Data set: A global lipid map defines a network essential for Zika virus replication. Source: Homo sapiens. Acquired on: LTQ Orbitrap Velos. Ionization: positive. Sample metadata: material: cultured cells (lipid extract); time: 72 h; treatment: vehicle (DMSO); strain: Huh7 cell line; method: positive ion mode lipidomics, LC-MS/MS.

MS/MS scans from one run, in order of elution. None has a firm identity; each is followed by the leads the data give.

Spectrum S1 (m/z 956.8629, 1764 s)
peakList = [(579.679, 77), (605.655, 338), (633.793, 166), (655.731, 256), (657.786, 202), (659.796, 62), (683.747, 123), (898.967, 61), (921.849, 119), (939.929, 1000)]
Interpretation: Ion formula probably C61H114NO6+.

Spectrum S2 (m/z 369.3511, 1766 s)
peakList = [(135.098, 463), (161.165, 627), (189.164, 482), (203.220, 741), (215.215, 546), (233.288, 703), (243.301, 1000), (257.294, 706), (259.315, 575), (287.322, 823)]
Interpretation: The ion is C27H45+. This scan alone may not settle the call. Some main peaks are unassigned, so the spectrum may be mixed.

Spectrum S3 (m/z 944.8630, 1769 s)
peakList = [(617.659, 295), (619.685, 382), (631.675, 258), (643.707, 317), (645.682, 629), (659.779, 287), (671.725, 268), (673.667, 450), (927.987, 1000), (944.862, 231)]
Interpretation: Ion formula probably C60H114NO6+.
